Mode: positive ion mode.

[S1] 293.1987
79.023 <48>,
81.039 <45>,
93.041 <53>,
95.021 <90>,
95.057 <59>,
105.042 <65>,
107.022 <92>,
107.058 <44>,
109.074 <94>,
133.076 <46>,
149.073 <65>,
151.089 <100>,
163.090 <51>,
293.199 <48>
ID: Fragments with one fitting formula: 133.076 C8H9N2+. No confident formula. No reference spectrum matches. Retention time: 4.3 min.

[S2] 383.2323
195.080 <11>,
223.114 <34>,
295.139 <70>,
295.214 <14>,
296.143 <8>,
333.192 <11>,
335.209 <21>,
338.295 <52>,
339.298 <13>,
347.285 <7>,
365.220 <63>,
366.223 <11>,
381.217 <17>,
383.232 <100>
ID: Losses from the precursor: H2O to 365.220. No confident formula. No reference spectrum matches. Retention time: 4.3 min.

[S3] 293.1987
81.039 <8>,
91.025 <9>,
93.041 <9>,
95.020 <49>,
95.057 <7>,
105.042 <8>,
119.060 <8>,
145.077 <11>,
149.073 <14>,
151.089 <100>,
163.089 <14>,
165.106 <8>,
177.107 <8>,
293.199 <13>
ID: Fragments with one fitting formula: 119.060 C7H7N2+. No confident formula. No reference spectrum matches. Retention time: 4.3 min.

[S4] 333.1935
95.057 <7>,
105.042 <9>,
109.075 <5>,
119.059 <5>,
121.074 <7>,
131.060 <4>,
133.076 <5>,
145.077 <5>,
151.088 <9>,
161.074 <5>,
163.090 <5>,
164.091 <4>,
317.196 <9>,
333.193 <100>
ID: Fragments with one fitting formula: 133.076 C8H9N2+, 131.060 C8H7N2+. No confident formula. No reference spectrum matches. Retention time: 4.4 min.

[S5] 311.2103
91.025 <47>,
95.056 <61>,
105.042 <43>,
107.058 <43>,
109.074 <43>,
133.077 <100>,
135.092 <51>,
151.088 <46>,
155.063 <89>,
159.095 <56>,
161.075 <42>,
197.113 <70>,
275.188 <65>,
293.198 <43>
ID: Losses from the precursor: 2 H2O to 275.188. No confident formula. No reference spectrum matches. Retention time: 4.3 min.

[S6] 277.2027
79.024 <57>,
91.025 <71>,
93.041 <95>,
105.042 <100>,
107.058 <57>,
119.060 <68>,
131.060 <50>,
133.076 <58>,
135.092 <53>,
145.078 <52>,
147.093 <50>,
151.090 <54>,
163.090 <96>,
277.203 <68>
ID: Fragments with one fitting formula: 135.092 C8H11N2+, 133.076 C8H9N2+, 131.060 C8H7N2+, 119.060 C7H7N2+. No confident formula. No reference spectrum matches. Retention time: 4.4 min.

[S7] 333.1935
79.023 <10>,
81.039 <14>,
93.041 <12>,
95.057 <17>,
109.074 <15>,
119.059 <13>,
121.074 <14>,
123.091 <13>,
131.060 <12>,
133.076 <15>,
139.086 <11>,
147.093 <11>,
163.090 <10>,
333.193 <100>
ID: Fragments with one fitting formula: 133.076 C8H9N2+, 131.060 C8H7N2+. No confident formula. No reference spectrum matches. Retention time: 4.3 min.

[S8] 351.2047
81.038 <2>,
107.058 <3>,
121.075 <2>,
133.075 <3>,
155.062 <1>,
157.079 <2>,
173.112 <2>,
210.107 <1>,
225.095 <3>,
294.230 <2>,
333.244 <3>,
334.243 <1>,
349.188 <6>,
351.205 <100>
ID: Fragments with one fitting formula: 133.075 C8H9N2+. No confident formula. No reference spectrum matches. Retention time: 4.3 min.

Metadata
Sample origin: Ramaria gelatonosa var. oregonensis
MS platform: impact HD
Study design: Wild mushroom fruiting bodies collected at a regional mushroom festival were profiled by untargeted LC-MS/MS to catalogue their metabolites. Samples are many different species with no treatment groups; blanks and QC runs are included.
Run details: material: mushroom fruiting body tissue; setting: wild collected, mushroom festival, rural; extract: methanol
Project: Mount Pisgah Mushrooms 2019 Samples
